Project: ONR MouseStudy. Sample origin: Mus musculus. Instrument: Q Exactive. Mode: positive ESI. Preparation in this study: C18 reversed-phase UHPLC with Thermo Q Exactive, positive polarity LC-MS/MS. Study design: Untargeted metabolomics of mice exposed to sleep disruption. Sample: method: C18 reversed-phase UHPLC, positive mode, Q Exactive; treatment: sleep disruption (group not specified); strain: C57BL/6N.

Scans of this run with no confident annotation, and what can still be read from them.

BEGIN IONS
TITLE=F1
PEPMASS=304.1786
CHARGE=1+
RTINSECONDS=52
60.0448 7 C2H6NO+
70.0653 7 C4H8N+
72.0810 27 C4H10N+
84.0809 7 C5H10N+
86.0965 23 C5H12N+
87.0553 9 C3H7N2O+
98.0601 8 C5H8NO+
102.0912 5 C5H12NO+
110.0714 5 C5H8N3+
114.0914 10 C6H12NO+
118.0861 5 C5H12NO2+
120.0806 6 C8H10N+
132.1020 7 C6H14NO2+
159.1129 100 C7H15N2O2+
160.1167 9
187.1077 25
217.1338 25 C13H17N2O+ (loss of C2H5N3O)
244.1447 4 C14H18N3O+ (loss of CH4N2O)
245.1283 81 C14H17N2O2+ (loss of CH5N3)
246.1316 14
287.1497 12 C15H19N4O2+ (loss of NH3)
304.1760 83 precursor
END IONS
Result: Best ion formula, uncertain: C15H22N5O2+. A better scan would help confirm this.
Structure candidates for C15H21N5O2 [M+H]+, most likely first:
- N=C(N)NCCCC1NC(=O)C(Cc2ccccc2)NC1=O 0.47
- none of these 0.53

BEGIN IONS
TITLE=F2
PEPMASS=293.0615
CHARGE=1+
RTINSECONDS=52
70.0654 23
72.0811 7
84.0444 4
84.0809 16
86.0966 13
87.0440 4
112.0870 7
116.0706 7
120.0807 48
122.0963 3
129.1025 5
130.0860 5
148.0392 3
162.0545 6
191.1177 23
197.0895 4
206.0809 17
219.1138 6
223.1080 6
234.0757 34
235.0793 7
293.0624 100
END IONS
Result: Low-mass fragments fit 87.0440 C4H7O2+, 86.0966 C5H12N+, 84.0809 C5H10N+, 84.0444 C4H6NO+, 72.0811 C4H10N+, 70.0654 C4H8N+.

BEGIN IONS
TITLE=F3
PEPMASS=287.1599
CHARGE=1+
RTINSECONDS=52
70.0654 33 C4H8N+
72.0811 17 C4H10N+
84.0809 100 C5H10N+
86.0965 23 C5H12N+
105.0336 8 C7H5O+
112.0757 10 C6H10NO+
116.0706 26 C5H10NO2+
129.1022 16 C6H13N2O+
130.0863 68 C6H12NO2+
143.1175 6 C7H15N2O+
147.0442 9 C9H7O2+
147.1128 46 C6H15N2O2+
165.0545 7
167.0338 11
175.1187 9
205.1335 9 C12H17N2O+ (loss of CH6O4)
251.1390 10 C13H19N2O3+ (loss of 2 H2O)
253.0701 7
269.1482 7 C13H21N2O4+ (loss of H2O)
270.0785 10
271.0802 8
287.1617 8 precursor
END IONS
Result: Likely formula C13H22N2O5 ([M+H]+, ion C13H23N2O5+).

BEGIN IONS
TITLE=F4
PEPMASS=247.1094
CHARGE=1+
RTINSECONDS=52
56.0499 22 C3H6N+
70.0654 72 C4H8N+
72.0811 19 C4H10N+
84.0809 17 C5H10N+
86.0965 47 C5H12N+
87.0554 15 C3H7N2O+
88.0756 8 C4H10NO+
104.0528 67 C4H10NS+
112.0868 39
116.0706 100 C5H10NO2+
118.0860 8 C5H12NO2+
124.0869 12
132.1019 30 C6H14NO2+
141.1019 16 C7H13N2O+
166.0862 22 C9H12NO2+ (loss of CH7NOS)
187.1073 13 C8H15N2O3+ (loss of C2H4S)
199.1075 7 C9H15N2O3+ (loss of CH4S)
201.1235 9 C9H17N2O3+ (loss of CH2S)
212.0917 19
229.1172 8
230.1033 23
247.1100 24 precursor
END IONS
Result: [M+H]+ of C10H18N2O3S; a weak lead is Methionylproline, CSCCC(N)C(=O)N1CCCC1C(=O)O or something close to it.
Structure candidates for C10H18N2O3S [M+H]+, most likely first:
- Methionylproline, CSCCC(N)C(=O)N1CCCC1C(=O)O 0.68
- none of these 0.32

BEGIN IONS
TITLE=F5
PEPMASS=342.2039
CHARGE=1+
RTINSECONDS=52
56.0501 5 C3H6N+
70.0654 40 C4H8N+
72.0811 20 C4H10N+
84.0446 11 C4H6NO+
84.0809 43 C5H10N+
86.0965 33 C5H12N+
95.0602 11 C5H7N2+
110.0712 69 C5H8N3+
112.0869 6 C5H10N3+
114.0663 12 C4H8N3O+
116.0705 29 C5H10NO2+
120.0805 5 C8H10N+
127.0865 11 C6H11N2O+
129.1021 16 C6H13N2O+
130.0864 11 C6H12NO2+
156.0769 36 C6H10N3O2+
180.0647 4 C9H10NO3+
183.1127 5 C9H15N2O2+
200.1394 5 C9H18N3O2+
211.1071 5 C10H15N2O3+
296.1962 25 C15H26N3O3+ (loss of CH2O2)
342.2025 100 precursor
END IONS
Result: Likely formula C16H27N3O5 ([M+H]+, ion C16H28N3O5+). Class: Carboxylic acids and derivatives. A better scan would help confirm this.
Structure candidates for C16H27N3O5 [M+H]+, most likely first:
- CCC(C)C(NC(=O)C1CC(O)CN1C(=O)C1CCCN1)C(=O)O (in silico) 0.07
- CC(C)CC(NC(=O)C1CC(O)CN1C(=O)C1CCCN1)C(=O)O (in silico) 0.04
- none of these 0.89

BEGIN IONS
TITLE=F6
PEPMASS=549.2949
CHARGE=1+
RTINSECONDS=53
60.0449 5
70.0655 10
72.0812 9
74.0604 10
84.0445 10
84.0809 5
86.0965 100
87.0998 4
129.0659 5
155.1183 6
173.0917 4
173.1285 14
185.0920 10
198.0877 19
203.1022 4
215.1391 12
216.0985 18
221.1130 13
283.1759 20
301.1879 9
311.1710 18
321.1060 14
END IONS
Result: Low-mass fragments fit 86.0965 C5H12N+, 84.0445 C4H6NO+, 74.0604 C3H8NO+, 72.0812 C4H10N+, 70.0655 C4H8N+, 60.0449 C2H6NO+.

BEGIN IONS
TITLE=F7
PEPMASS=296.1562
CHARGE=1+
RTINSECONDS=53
56.0499 10 C3H6N+
70.0655 32 C4H8N+
72.0810 24 C4H10N+
84.0444 10 C4H6NO+
84.0809 76 C5H10N+
85.0283 10 C4H5O2+
86.0965 35 C5H12N+
87.0441 10 C4H7O2+
110.0712 12 C5H8N3+
116.0704 13 C5H10NO2+
120.0809 31 C8H10N+
121.0842 19
122.0713 31 C6H8N3+
126.0551 20 C6H8NO2+
129.1018 13 C6H13N2O+
130.0861 22 C6H12NO2+
183.0747 9 C6H12N2NaO3+
192.1208 9
197.0901 46 C7H14N2NaO3+ (loss of C5H9NO)
231.0297 8
255.1328 9
296.1577 100 precursor
END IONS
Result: Likely formula C12H23N3O4 ([M+Na]+, ion C12H23N3NaO4+).

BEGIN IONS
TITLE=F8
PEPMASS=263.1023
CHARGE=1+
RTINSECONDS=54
56.0500 5 C3H6N+
60.0450 5 C2H6NO+
70.0655 33 C4H8N+
72.0812 25 C4H10N+
84.0446 10 C4H6NO+
84.0808 35 C5H10N+
86.0963 33
91.0543 5 C7H7+
99.0804 5 C6H11O+
102.0549 24 C4H8NO2+
110.0715 7
116.0707 13 C5H10NO2+
120.0809 21 C8H10N+
130.0862 15
166.0474 7
175.0869 16 C10H11N2O+ (loss of C3H4O3)
182.1289 100
200.0706 23 C12H10NO2+ (loss of CH5NO2)
205.0495 5 C11H9O4+ (loss of C2H6N2)
218.0812 10 C12H12NO3+ (loss of CH3NO)
246.0751 28 C13H12NO4+ (loss of NH3)
263.1010 31 precursor
END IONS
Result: Best ion formula, uncertain: C13H15N2O4+. Another ion of the same compound would help confirm this.
